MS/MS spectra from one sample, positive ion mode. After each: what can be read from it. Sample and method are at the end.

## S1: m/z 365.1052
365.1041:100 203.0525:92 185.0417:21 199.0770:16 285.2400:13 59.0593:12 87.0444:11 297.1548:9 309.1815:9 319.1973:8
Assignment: Ion C12H22NaO11+, likely [M+Na]+ of C12H22O11; structure open. Likely class: Organooxygen compounds. Eluted at 159 s.
Peak assignments: 365.1041 precursor; 203.0525 C6H12NaO6+; 185.0417 C6H10NaO5+; 87.0444 C4H7O2+

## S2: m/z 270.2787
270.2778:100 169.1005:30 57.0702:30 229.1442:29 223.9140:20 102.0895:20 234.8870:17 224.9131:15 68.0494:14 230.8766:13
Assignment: Best ion formula, uncertain: C17H36NO+. This scan alone may not settle the call. Some main peaks are unassigned, so the spectrum may be mixed. Eluted at 159 s.

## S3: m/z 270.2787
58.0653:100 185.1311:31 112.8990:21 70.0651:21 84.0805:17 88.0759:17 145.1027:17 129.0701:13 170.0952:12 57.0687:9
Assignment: Best ion formula, uncertain: C17H36NO+. Eluted at 159 s.
Peak assignments: 88.0759 C4H10NO+; 84.0805 C5H10N+; 70.0651 C4H8N+; 58.0653 C3H8N+

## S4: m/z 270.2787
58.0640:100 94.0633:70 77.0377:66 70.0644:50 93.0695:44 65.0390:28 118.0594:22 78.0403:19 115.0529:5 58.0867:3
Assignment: Best ion formula, uncertain: C17H36NO+. This scan alone may not settle the call. Eluted at 159 s.

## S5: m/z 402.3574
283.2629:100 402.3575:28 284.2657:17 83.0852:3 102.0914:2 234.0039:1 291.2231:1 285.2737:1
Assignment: [M]+ of C23H48NO4; probably 2-hexadecanoyloxyethyl-bis(2-hydroxyethyl)-methylazanium, CCCCCCCCCCCCCCCC(=O)OCC[N+](C)(CCO)CCO or a near isomer. Eluted at 160 s.
Chance of each structure: 2-hexadecanoyloxyethyl-bis(2-hydroxyethyl)-methylazanium, CCCCCCCCCCCCCCCC(=O)OCC[N+](C)(CCO)CCO as [M]+, p=0.70; 2-[2-[2-(methylamino)ethoxy]ethoxy]ethyl hexadecanoate, CCCCCCCCCCCCCCCC(=O)OCCOCCOCCNC as [M+H]+, p=0.03; none of these, p=0.27
Peak assignments: 402.3575 precursor; 283.2629 C18H35O2+

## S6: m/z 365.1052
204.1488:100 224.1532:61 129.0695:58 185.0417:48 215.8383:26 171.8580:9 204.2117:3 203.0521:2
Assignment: The ion is C12H22NaO11+. This scan alone may not settle the call. Some main peaks are unassigned, so the spectrum may be mixed. Eluted at 160 s.

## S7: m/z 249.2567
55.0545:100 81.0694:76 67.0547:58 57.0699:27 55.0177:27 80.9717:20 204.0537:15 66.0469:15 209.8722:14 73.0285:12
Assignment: Best ion formula, uncertain: C18H33+. Eluted at 160 s.
Peak assignments: 81.0694 C6H9+; 67.0547 C5H7+; 57.0699 C4H9+; 55.0545 C4H7+

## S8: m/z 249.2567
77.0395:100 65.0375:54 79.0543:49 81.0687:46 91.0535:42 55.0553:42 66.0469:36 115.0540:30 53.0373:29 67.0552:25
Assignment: Low-mass fragments fit 79.0543 C6H7+. Formula: undetermined. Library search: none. Eluted at 160 s.

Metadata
Sample origin: Tunicata
Mass spectrometer: 6545 Q-TOF LC/MS
Preparation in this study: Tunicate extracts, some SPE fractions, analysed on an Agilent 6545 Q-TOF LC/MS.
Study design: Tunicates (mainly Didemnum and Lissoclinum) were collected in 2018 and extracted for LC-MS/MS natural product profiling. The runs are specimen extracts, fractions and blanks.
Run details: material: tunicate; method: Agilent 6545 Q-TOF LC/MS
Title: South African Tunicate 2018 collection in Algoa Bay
